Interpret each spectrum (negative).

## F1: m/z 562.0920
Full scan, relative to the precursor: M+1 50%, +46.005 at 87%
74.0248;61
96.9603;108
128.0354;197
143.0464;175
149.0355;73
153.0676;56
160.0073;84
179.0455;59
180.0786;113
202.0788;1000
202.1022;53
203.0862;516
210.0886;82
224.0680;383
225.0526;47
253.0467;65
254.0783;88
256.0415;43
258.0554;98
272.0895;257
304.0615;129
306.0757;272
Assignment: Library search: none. Formula: undetermined. RT = 318 s Collision energy 30.

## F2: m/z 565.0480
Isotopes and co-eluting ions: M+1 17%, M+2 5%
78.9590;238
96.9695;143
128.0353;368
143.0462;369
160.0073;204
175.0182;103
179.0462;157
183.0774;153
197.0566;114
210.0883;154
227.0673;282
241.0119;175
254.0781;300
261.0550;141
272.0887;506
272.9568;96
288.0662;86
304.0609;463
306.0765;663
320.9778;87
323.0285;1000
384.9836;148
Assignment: Ion C15H23N2O17P2-, likely [M-H]- of C15H24N2O17P2; structure open. (p = 0.99). RT = 319 s Collision energy 30.
Candidates for C15H24N2O17P2 [M-H]-, with the chance of each: Uridine diphosphate glucose, O=c1nc(O)ccn1C1OC(COP(=O)(O)OP(=O)(O)OC2OC(CO)C(O)C(O)C2O)C(O)C1O: 25%; O=CC(O)C(O)C(O)C(CO)OP(=O)(OCC1OC(n2ccc(=O)[nH]c2=O)C(O)C1O)OP(=O)(O)O: 8%; O=c1ccn(C2OC(COP(=O)(O)OP(=O)(O)OC3OC(C(O)CO)C(O)C3O)C(O)C2O)c(=O)[nH]1: 7%; O=c1ccn(C2OC(COP(=O)(OC3OC(CO)C(O)C(O)C3O)OP(=O)(O)O)C(O)C2O)c(=O)[nH]1: 3%; other: 57%
Assigned peaks: 384.9836 C9H11N2O11P2-; 323.0285 C9H12N2O9P-; 306.0765 C14H15N2O4P-•; 304.0609 C14H13N2O4P-•; 272.9568 C5H7O9P2-; 261.0550 C13H12NO3P-•; 241.0119 C6H10O8P-; 227.0673 C9H11N2O5-; 197.0566 C8H9N2O4-; 183.0774 C8H11N2O3-; 179.0462 C8H7N2O3-; 143.0462 C5H7N2O3-; 128.0353 C5H6NO3-; 96.9695 H2O4P-; 78.9590 O3P-

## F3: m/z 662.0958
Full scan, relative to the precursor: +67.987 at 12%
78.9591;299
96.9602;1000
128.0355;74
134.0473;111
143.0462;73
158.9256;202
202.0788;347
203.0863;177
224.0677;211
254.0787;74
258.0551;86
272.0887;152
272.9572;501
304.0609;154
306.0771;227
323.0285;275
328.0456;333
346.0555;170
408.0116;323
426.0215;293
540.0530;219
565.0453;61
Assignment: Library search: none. Formula: undetermined. RT = 319 s Collision energy 30.

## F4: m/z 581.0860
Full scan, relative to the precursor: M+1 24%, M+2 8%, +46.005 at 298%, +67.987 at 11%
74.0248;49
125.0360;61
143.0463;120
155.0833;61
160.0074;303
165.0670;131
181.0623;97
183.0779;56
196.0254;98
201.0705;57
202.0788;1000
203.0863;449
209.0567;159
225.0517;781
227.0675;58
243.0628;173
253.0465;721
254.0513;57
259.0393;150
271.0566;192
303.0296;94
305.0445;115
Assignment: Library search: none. Formula: undetermined. RT = 323 s Collision energy 30.

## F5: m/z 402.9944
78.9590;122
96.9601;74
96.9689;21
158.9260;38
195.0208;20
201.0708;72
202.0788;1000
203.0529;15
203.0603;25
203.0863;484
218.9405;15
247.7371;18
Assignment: Composition C9H13N2O12P2-; not identified further. A better scan would help confirm this. Some main peaks are unassigned, so the spectrum may be mixed. RT = 323 s Collision energy 30.

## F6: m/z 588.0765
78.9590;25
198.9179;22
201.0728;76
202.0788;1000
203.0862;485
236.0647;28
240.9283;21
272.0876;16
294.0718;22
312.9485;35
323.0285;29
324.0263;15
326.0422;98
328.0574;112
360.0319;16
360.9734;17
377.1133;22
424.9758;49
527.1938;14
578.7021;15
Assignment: [M-H]- of C16H25N5O15P2; a weak lead is GDP-L-fucose, CC1OC(OP(=O)(O)OP(=O)(O)OCC2OC(n3cnc4c(=O)[nH]c(N)nc43)C(O)C2O)C(O)C(O)C1O or something close to it. Class: Purine nucleotides. (p = 0.59). RT = 323 s Collision energy 30.
Candidates for C16H25N5O15P2 [M-H]-, with the chance of each: GDP-L-fucose, CC1OC(OP(=O)(O)OP(=O)(O)OCC2OC(n3cnc4c(=O)[nH]c(N)nc43)C(O)C2O)C(O)C(O)C1O: 59%; other: 41%

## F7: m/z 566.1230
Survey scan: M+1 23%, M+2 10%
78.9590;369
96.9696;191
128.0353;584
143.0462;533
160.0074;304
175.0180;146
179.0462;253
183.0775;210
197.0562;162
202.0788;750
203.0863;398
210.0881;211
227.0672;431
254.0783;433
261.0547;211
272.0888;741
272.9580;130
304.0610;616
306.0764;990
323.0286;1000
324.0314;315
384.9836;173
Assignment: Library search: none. Formula: undetermined. RT = 324 s Collision energy 30.

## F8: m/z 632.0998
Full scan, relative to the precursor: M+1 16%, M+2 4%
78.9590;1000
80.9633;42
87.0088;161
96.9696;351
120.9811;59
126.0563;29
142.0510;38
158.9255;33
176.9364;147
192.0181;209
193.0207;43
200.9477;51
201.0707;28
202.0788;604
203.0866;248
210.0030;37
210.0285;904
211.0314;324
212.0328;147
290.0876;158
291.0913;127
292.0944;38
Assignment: Reads as inorganic or metal-containing ion. (p = 0.80). RT = 326 s Collision energy 30.

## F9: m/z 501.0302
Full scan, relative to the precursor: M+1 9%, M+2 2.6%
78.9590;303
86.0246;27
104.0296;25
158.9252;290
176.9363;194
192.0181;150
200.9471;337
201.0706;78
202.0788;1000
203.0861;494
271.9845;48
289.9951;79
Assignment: Reads as copper adduct ion (CuC11H23N4O12Cl-). (p = 0.56). RT = 327 s Collision energy 30.

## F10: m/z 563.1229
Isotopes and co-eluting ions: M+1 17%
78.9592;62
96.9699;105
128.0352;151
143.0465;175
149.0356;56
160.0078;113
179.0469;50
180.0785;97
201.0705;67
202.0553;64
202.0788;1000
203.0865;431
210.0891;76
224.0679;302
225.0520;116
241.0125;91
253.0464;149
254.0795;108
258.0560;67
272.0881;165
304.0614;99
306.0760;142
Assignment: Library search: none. Formula: undetermined. RT = 328 s Collision energy 30.

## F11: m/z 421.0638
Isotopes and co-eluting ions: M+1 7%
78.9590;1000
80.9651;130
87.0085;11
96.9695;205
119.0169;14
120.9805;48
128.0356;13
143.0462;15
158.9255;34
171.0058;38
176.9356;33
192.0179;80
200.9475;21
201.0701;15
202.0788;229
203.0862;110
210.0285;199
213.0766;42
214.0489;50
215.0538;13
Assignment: Likely Phosphocreatine, CN(CC(=O)O)C(=N)NP(=O)(O)O (C4H10N3O5P, [2M-H]-). Class: Carboxylic acids and derivatives. Another ion of the same compound would help confirm this. (p = 0.74). RT = 329 s Collision energy 30.
Assigned peaks: 213.0766 C4H14N4O4P-; 210.0285 C4H9N3O5P-; 192.0179 C4H7N3O4P-; 96.9695 H2O4P- dihydrogen phosphate; 78.9590 O3P- metaphosphate

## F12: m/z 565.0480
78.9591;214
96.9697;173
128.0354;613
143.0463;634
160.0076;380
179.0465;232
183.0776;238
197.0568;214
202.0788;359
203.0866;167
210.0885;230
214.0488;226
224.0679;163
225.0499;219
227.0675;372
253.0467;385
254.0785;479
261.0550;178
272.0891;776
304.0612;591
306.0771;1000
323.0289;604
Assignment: Ion C15H23N2O17P2-, likely [M-H]- of C15H24N2O17P2; structure open. (p = 0.98) The spectrum may be mixed. RT = 329 s Collision energy 30.
Candidates for C15H24N2O17P2 [M-H]-, with the chance of each: Uridine diphosphate glucose, O=c1nc(O)ccn1C1OC(COP(=O)(O)OP(=O)(O)OC2OC(CO)C(O)C(O)C2O)C(O)C1O: 25%; O=CC(O)C(O)C(O)C(CO)OP(=O)(OCC1OC(n2ccc(=O)[nH]c2=O)C(O)C1O)OP(=O)(O)O: 8%; O=c1ccn(C2OC(COP(=O)(O)OP(=O)(O)OC3OC(C(O)CO)C(O)C3O)C(O)C2O)c(=O)[nH]1: 7%; O=c1ccn(C2OC(COP(=O)(OC3OC(CO)C(O)C(O)C3O)OP(=O)(O)O)C(O)C2O)c(=O)[nH]1: 3%; other: 57%
Assigned peaks: 306.0771 C14H15N2O4P-•; 304.0612 C14H13N2O4P-•; 272.0891 C12H16O7-•; 261.0550 C13H12NO3P-•; 253.0467 C10H9N2O6-; 227.0675 C9H11N2O5-; 214.0488 C5H13NO6P-; 197.0568 C8H9N2O4-; 183.0776 C8H11N2O3-; 179.0465 C8H7N2O3-; 143.0463 C5H7N2O3-; 128.0354 C5H6NO3-; 96.9697 H2O4P-; 78.9591 O3P-

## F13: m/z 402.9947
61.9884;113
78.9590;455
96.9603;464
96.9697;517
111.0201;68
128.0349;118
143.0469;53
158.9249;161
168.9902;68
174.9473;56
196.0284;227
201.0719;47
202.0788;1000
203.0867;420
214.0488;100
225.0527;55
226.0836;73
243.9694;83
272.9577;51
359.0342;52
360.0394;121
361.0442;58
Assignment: Composition C9H13N2O12P2-; not identified further. The spectrum may be mixed. RT = 330 s Collision energy 30.

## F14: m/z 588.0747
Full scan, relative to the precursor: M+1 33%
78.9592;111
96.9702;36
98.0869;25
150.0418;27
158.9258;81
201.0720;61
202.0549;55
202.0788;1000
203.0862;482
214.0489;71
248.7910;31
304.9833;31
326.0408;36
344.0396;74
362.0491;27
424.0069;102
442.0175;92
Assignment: [M-H]- of C16H25N5O15P2; a weak lead is GDP-L-fucose, CC1OC(OP(=O)(O)OP(=O)(O)OCC2OC(n3cnc4c(=O)[nH]c(N)nc43)C(O)C2O)C(O)C(O)C1O or something close to it. Class: Purine nucleotides. (p = 0.59). RT = 330 s Collision energy 30.
Candidates for C16H25N5O15P2 [M-H]-, with the chance of each: GDP-L-fucose, CC1OC(OP(=O)(O)OP(=O)(O)OCC2OC(n3cnc4c(=O)[nH]c(N)nc43)C(O)C2O)C(O)C(O)C1O: 59%; other: 41%
Assigned peaks: 442.0175 C10H14N5O11P2-; 424.0069 C10H12N5O10P2-; 78.9592 O3P-

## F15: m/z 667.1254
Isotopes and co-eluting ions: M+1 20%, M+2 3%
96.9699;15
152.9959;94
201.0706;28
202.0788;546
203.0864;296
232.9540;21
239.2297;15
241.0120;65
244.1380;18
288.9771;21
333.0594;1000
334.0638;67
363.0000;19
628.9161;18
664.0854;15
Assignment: Best ion formula, uncertain: C18H37O22P2-. Another ion of the same compound would help confirm this. (p = 0.84). RT = 332 s Collision energy 30.
Assigned peaks: 333.0594 C9H18O11P-; 241.0120 C6H10O8P-; 152.9959 C3H6O5P-

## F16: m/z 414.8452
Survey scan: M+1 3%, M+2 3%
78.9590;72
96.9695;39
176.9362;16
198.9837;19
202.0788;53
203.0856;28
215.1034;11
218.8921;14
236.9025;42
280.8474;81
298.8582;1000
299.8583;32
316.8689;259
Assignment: Reads as inorganic or metal-containing ion. (p = 0.80). RT = 332 s Collision energy 30.

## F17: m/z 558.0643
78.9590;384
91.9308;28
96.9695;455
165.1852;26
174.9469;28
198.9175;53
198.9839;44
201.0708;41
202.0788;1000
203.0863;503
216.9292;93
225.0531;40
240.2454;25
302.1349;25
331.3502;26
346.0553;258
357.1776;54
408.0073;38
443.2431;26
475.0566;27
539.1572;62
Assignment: [M-H]- of C15H23N5O14P2; probably Adenosine 5'-diphosphoribose, Nc1ncnc2c1ncn2C1OC(COP(=O)(O)OP(=O)(O)OCC2OC(O)C(O)C2O)C(O)C1O or a near isomer. (p = 0.90). RT = 333 s Collision energy 30.
Candidates for C15H23N5O14P2 [M-H]-, with the chance of each: Adenosine 5'-diphosphoribose, Nc1ncnc2c1ncn2C1OC(COP(=O)(O)OP(=O)(O)OCC2OC(O)C(O)C2O)C(O)C1O: 28%; other: 72%
Assigned peaks: 96.9695 H2O4P-; 78.9590 O3P-

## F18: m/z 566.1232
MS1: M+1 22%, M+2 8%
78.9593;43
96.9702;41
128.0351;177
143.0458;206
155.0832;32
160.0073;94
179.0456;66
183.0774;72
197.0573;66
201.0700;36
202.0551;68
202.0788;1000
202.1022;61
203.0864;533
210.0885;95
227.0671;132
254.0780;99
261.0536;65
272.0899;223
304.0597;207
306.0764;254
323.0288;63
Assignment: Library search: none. Ranked ion formulas (unconfirmed): C27H24N3O9S- 0.31. RT = 333 s Collision energy 30.

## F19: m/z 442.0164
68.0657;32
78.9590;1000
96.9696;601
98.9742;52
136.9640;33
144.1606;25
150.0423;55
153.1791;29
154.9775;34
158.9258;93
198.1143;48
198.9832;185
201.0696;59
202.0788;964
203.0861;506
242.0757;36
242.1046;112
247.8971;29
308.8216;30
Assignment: Reads as copper adduct ion (CuC14H19O12-). (p = 0.54) The spectrum may be mixed. RT = 333 s Collision energy 30.

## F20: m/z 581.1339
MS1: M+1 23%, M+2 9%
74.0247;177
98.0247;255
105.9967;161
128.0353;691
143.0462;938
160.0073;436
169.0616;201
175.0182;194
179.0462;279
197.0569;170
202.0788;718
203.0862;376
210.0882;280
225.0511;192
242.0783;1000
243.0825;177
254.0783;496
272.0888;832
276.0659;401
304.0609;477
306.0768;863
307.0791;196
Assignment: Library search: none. Formula: undetermined. RT = 334 s Collision energy 30.

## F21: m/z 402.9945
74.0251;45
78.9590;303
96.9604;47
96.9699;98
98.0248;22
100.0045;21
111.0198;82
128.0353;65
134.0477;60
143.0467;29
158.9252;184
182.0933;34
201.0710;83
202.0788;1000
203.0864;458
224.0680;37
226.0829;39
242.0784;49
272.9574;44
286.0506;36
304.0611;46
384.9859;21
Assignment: Composition C9H13N2O12P2-; not identified further. Some main peaks are unassigned, so the spectrum may be mixed. RT = 335 s Collision energy 30.

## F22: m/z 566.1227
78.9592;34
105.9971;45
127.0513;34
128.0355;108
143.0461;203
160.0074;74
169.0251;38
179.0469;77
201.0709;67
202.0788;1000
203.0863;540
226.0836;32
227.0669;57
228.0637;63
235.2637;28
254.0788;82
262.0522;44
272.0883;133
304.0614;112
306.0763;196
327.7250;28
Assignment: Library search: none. Ranked ion formulas (unconfirmed): C27H24N3O9S- 0.11. RT = 336 s Collision energy 30.

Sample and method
MS platform: Thermo Orbitrap Exploris 120
Run type: pooled QC
This injection: material: Tumor cells; chromatography: HILIC; ACQUITY UPLC BEH Amide (150 x 2.1 mm, 1.7 μm)
Study: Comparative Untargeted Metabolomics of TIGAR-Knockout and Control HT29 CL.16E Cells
